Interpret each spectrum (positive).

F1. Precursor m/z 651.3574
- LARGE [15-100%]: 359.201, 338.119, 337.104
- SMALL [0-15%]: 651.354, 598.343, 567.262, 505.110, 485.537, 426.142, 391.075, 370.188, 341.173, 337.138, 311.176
C32H51N4O10+; most likely C32H50N4O10 as [M+H]+. No structure assigned. This scan alone may not settle the call. Retention time: 3.2 min.
Ranked candidates for C32H50N4O10 [M+H]+: CC(C)CC(NC(=O)C(Cc1ccccc1)NCC(=O)C(O)C(O)C(O)CO)C(=O)NC(CC(C)C)C(=O)N1CCCC1C(=O)O (in silico): 0.13; not listed: 0.87
Fragment ions: 311.176 C19H23N2O2+; 359.201 C13H31N2O9+; 370.188 C18H28NO7+; 426.142 C19H24NO10+; 651.354 C32H51N4O10+ (precursor)

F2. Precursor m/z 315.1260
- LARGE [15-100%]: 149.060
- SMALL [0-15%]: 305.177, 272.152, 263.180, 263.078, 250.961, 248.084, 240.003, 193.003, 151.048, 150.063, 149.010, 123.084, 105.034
[M+H]+ of C18H18O5, probably Diethylene glycol dibenzoate, O=C(OCCOCCOC(=O)c1ccccc1)c1ccccc1. Retention time: 2.2 min.
Ranked candidates for C18H18O5 [M+H]+: Diethylene glycol dibenzoate, O=C(OCCOCCOC(=O)c1ccccc1)c1ccccc1: 0.84; not listed: 0.16
Fragment ions: 105.034 C7H5O+ benzoyl; 149.060 C9H9O2+ (loss of C9H10O3)

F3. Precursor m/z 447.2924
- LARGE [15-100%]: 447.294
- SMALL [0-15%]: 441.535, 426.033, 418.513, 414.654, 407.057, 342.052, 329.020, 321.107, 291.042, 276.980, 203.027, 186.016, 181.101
Best ion formula, uncertain: C21H44NaO8+. This ion alone may not settle the call. Retention time: 3.9 min.

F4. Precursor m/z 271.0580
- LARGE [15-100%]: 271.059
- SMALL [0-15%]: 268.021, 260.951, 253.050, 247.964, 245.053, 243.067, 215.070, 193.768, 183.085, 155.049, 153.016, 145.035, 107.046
The ion is C15H11O5+. This scan alone may not settle the call. Retention time: 3.8 min.

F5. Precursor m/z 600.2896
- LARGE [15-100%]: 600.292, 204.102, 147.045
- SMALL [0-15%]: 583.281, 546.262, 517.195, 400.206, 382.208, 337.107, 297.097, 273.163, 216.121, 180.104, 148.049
C31H42N3O9+; most likely C31H41N3O9 as [M+H]+. No structure assigned. This scan alone may not settle the call. Retention time: 2.7 min.
Fragment ions: 147.045 C9H7O2+; 204.102 C12H14NO2+; 273.163 C21H21+; 297.097 C14H17O7+; 337.107 C20H17O5+; 382.208 C16H32NO9+; 400.206 C18H30N3O7+; 546.262 C31H36N3O6+ (loss of 3 H2O); 600.292 C31H42N3O9+ (precursor)

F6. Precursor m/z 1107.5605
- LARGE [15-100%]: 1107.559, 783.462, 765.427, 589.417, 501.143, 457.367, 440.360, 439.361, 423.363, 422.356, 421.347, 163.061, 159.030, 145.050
[M+H]+ of C53H86O24; a weak lead is CC1(C)CC2C3=CCC4C5(C)CCC(OC6OC(C(=O)O)C(O)C(O)C6OC6OC(CO)C(O)C(O)C6OC6OC(CO)C(O)C(O)C6O)C(C)(CO)C5CCC4(C)C3(C)CCC2(C)C(OC2OCC(O)C(O)C2O)C1O or something close to it. Retention time: 3.4 min.
Ranked candidates for C53H86O24 [M+H]+: CC1(C)CC2C3=CCC4C5(C)CCC(OC6OC(C(=O)O)C(O)C(O)C6OC6OC(CO)C(O)C(O)C6OC6OC(CO)C(O)C(O)C6O)C(C)(CO)C5CCC4(C)C3(C)CCC2(C)C(OC2OCC(O)C(O)C2O)C1O: 0.12; Soyasaponin A2, CC1(C)CC2C3=CCC4C5(C)CCC(OC6OC(C(=O)O)C(O)C(O)C6OC6OC(CO)C(O)C(O)C6O)C(C)(CO)C5CCC4(C)C3(C)CCC2(C)C(OC2OCC(O)C(OC3OC(CO)C(O)C(O)C3O)C2O)C1O: 0.09; CC1(C)CC2C3=CCC4C5(C)CCC(OC6OC(C(=O)O)C(O)C(O)C6OC6OC(CO)C(O)C(O)C6O)C(C)(CO)C5CCC4(C)C3(C)CCC2(C)C(OC2OCC(O)C(O)C2OC2OC(CO)C(O)C(O)C2O)C1O: 0.05; not listed: 0.74
Fragment ions: 145.050 C6H9O4+; 163.061 C6H11O5+; 421.347 C30H45O+; 423.363 C30H47O+; 439.361 C30H47O2+; 457.367 C30H49O3+; 765.427 C37H65O16+; 783.462 C34H71O19+; 1107.559 C53H87O24+ (precursor)

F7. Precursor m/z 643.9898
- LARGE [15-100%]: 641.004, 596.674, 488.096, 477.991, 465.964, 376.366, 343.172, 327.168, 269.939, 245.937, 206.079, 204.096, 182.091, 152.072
Small ions: 152.072 C8H10NO2+. Retention time: 2.9 min.

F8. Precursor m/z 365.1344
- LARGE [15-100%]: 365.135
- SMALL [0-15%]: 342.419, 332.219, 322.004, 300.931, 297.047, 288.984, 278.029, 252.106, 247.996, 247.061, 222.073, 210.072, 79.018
Best ion formula, uncertain: C20H22NaO5+. This ion alone may not settle the call. Retention time: 2.7 min.

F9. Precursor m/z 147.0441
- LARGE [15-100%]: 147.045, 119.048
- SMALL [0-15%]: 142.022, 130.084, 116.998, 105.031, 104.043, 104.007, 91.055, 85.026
Best ion formula, uncertain: C9H7O2+. This scan alone may not settle the call. Retention time: 2.8 min.
Fragment ions: 91.055 C7H7+ (loss of C2O2); 119.048 C8H7O+ (loss of CO); 147.045 C9H7O2+ (precursor)

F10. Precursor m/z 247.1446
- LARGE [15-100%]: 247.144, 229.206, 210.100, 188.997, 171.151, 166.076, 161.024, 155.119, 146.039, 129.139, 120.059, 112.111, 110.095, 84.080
Best ion formula, uncertain: C14H19N2O2+. This scan alone may not settle the call. Much of the strong signal is not assigned to this ion. Retention time: 2.5 min.

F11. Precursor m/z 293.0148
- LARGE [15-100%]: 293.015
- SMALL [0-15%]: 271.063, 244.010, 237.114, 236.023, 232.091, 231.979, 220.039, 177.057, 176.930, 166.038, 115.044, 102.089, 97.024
Best ion formula, uncertain: C9H10N4NaO2S2+. This scan alone may not settle the call. Retention time: 2.2 min.

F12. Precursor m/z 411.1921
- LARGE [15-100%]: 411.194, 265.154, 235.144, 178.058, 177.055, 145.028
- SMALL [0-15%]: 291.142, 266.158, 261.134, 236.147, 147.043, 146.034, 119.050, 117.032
Tentatively COc1cc(C=CC(=O)NCCCCNC(=O)C=Cc2ccc(O)cc2)ccc1O (C23H26N2O5, [M+H]+). Likely class: Cinnamic acids and derivatives. Retention time: 3.4 min.
Ranked candidates for C23H26N2O5 [M+H]+: COc1cc(C=CC(=O)NCCCCNC(=O)C=Cc2ccc(O)cc2)ccc1O: 0.51; Coumaroyl feruloylputrescine, COc1cc(C=CC(=O)N(CCCCN)C(=O)C=Cc2ccc(O)cc2)ccc1O: 0.04; not listed: 0.45
Fragment ions: 145.028 C9H5O2+; 147.043 C9H7O2+; 177.055 C10H9O3+; 235.144 C13H19N2O2+ (loss of C10H8O3); 265.154 C14H21N2O3+ (loss of C9H6O2); 411.194 C23H27N2O5+ (precursor)

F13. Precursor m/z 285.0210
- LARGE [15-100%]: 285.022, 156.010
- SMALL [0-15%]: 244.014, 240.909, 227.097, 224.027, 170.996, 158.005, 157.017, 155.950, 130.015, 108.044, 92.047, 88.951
[M+H]+ of C10H9ClN4O2S, probably Sulfachloropyridazine, Nc1ccc(S(=O)(=O)Nc2ccc(Cl)nn2)cc1. Likely class: Benzene and substituted derivatives. Retention time: 2.5 min.
Ranked candidates for C10H9ClN4O2S [M+H]+: Sulfachloropyridazine, Nc1ccc(S(=O)(=O)Nc2ccc(Cl)nn2)cc1: 0.85; Sulfaclozine, Nc1ccc(S(=O)(=O)Nc2cncc(Cl)n2)cc1: 0.04; not listed: 0.11
Fragment ions: 108.044 C6H6NO+ (loss of C4H4ClN3OS); 285.022 C10H10ClN4O2S+ (precursor)

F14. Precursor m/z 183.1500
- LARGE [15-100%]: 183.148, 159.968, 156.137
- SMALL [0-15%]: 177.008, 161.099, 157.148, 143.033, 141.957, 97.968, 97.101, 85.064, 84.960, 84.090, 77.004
C10H19N2O+; most likely C10H18N2O as [M+H]+. No structure assigned. This scan alone may not settle the call. Retention time: 3.0 min.
Fragment ions: 85.064 C5H9O+ (loss of C5H10N2); 97.101 C7H13+ (loss of C3H6N2O); 156.137 C9H18NO+ (loss of HCN); 183.148 C10H19N2O+ (precursor)

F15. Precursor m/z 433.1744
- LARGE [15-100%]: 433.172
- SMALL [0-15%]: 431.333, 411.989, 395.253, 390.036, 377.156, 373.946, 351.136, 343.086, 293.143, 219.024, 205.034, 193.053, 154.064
The ion is C23H26N2NaO5+. This ion alone may not settle the call. Retention time: 3.4 min.

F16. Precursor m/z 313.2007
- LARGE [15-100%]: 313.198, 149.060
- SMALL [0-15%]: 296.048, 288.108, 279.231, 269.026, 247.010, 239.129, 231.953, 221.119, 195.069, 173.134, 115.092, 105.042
Best ion formula, uncertain: C17H29O5+. This scan alone may not settle the call. Retention time: 4.0 min.
Ranked candidates for C17H28O5 [M+H]+: Arteether, CCOC1OC2OC3(C)CCC4C(C)CCC(C1C)C24OO3: 0.18; 7-O-methylkoninginin D, CCCCCCC(O)C1CC(OC)C2=C(O1)C(O)CCC2=O: 0.03; not listed: 0.79
Fragment ions: 149.060 C9H9O2+ (loss of C8H20O3); 239.129 C13H19O4+ (loss of C4H10O); 313.198 C17H29O5+ (precursor)

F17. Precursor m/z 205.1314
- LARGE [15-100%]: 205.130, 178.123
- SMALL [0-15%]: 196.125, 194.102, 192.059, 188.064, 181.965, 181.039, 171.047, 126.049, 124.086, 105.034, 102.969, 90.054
The ion is C10H18N2NaO+. This scan alone may not settle the call. Retention time: 3.0 min.

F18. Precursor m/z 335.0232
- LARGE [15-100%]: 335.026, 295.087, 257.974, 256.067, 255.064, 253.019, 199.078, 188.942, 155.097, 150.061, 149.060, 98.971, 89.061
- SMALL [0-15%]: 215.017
Small ions: 89.061 C4H9O2+. Possible markers: 89.061 (polyethylene glycol unit). Retention time: 2.8 min.

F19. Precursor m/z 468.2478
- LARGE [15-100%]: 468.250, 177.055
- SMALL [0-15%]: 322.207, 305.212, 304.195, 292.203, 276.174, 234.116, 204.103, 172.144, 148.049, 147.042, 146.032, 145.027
[M+H]+ of C26H33N3O5; a weak lead is COc1cc(C=CC(=O)NCCCNCCCCNC(=O)C=Cc2ccc(O)cc2)ccc1O or something close to it. Retention time: 2.8 min.
Ranked candidates for C26H33N3O5 [M+H]+: COc1cc(C=CC(=O)N(CCCCN)CCCNC(=O)C=Cc2ccc(O)cc2)ccc1O: 0.10; COc1cc(C=CC(=O)NCCCNCCCCNC(=O)C=Cc2ccc(O)cc2)ccc1O: 0.08; COc1cc(C=CC(=O)NCCCN(CCCCN)C(=O)C=Cc2ccc(O)cc2)ccc1O: 0.06; COc1cc(C=CC(=O)N(CCCN)CCCCNC(=O)C=Cc2ccc(O)cc2)ccc1O: 0.06; not listed: 0.70
Fragment ions: 148.049 C7H6N3O+; 172.144 C8H18N3O+; 177.055 C10H9O3+; 204.103 C12H14NO2+; 276.174 C20H22N+ (loss of C6H12N2O5); 292.203 C16H26N3O2+ (loss of C10H8O3); 305.212 C19H29O3+ (loss of C7H5N3O2); 468.250 C26H34N3O5+ (precursor)

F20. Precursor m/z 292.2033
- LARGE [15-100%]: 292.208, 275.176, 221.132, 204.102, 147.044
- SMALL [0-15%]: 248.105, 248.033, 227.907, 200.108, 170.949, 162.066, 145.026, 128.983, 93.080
Precursor loses NH3 to 275.176. Tentative formulas, best first: C16H26N3O2+, score 0.71. The first would be C16H25N3O2 as [M+H]+. Under C16H26N3O2+: fragment formulas: 275.176 C16H23N2O2+, 204.102 C12H14NO2+, 200.108 C13H14NO+, 162.066 C8H8N3O+, 147.044 C9H7O2+. Retention time: 2.8 min.

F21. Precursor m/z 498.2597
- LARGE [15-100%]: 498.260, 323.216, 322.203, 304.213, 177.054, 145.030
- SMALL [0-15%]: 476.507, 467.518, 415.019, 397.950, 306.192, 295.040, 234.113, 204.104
Best ion formula, uncertain: C27H36N3O6+. Retention time: 2.9 min.

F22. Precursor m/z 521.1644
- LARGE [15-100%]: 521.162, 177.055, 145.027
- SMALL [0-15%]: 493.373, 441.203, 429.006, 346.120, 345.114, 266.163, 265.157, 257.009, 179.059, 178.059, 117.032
Best ion formula, uncertain: C25H29O12+. This scan alone may not settle the call. Retention time: 3.1 min.
Fragment ions: 117.032 C8H5O+; 177.055 C10H9O3+; 345.114 C22H17O4+ (loss of C3H12O8); 521.162 C25H29O12+ (precursor)

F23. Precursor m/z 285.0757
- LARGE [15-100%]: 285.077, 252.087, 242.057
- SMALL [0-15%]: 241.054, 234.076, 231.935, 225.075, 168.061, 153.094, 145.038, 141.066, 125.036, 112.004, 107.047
Best ion formula, uncertain: C16H13O5+. This scan alone may not settle the call. Retention time: 3.4 min.

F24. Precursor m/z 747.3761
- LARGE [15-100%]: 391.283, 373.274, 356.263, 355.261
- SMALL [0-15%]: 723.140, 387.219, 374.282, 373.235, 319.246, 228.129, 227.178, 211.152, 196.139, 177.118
Best ion formula, uncertain: C36H59O16+. Likely class: Steroids and steroid derivatives. Retention time: 3.9 min.
Fragment ions: 227.178 C17H23+; 319.246 C17H35O5+; 355.261 C24H35O2+; 373.235 C23H33O4+; 373.274 C24H37O3+; 387.219 C23H31O5+; 391.283 C24H39O4+

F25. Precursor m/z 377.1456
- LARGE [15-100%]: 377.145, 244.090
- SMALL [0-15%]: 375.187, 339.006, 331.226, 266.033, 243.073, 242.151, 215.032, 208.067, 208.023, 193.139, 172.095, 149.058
The ion is C17H21N4O6+. This scan alone may not settle the call. Retention time: 2.3 min.

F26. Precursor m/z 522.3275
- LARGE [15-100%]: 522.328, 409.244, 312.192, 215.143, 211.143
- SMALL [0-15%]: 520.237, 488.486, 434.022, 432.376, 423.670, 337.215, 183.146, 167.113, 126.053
C26H44N5O6+; most likely C26H43N5O6 as [M+H]+. No structure assigned. Likely class: Polypeptides. This scan alone may not settle the call. Retention time: 2.5 min.
Ranked candidates for C26H43N5O6 [M+H]+: CCC(C)C(N)C(=O)N1CCCC1C(=O)N1CCCC1C(=O)N1CCCC1C(=O)NC(C(=O)O)C(C)C (in silico): 0.08; CC(C)CC(N)C(=O)N1CCCC1C(=O)N1CCCC1C(=O)N1CCCC1C(=O)NC(C(=O)O)C(C)C (in silico): 0.07; not listed: 0.85
Fragment ions: 167.113 C4H15N4O3+; 215.143 C15H19O+; 312.192 C15H26N3O4+; 409.244 C20H33N4O5+ (loss of C6H11NO); 522.328 C26H44N5O6+ (precursor)

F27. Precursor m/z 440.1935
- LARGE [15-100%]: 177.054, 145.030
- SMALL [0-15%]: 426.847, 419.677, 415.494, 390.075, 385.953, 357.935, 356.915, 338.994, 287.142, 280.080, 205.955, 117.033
Best ion formula, uncertain: C21H30NO9+. This scan alone may not settle the call. Retention time: 3.8 min.
Fragment ions: 117.033 C8H5O+; 145.030 C9H5O2+; 177.054 C10H9O3+; 280.080 C13H14NO6+ (loss of C8H16O3)

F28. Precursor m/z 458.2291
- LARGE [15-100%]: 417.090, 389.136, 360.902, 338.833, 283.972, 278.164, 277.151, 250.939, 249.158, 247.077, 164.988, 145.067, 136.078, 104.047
Best ion formula, uncertain: C24H32N3O6+. This scan alone may not settle the call. Much of the strong signal is not assigned to this ion. Retention time: 2.8 min.

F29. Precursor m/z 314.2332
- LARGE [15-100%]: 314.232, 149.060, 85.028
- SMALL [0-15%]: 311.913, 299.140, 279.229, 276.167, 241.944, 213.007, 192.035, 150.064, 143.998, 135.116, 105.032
The ion is C17H32NO4+. This scan alone may not settle the call. Retention time: 4.0 min.
Fragment ions: 85.028 C4H5O2+; 135.116 C10H15+ (loss of C7H17NO4); 149.060 C9H9O2+ (loss of C8H23NO2); 314.232 C17H32NO4+ (precursor)

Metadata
Organism or sample type: Homo sapiens
MS platform: impact
Sample metadata: extract: ethanol-water (9:1); time: day 12; material: feces; clinical group: healthy; method: C18 reverse phase, ESI positive, Maxis Impact HD
Project: Malawi Legume Study
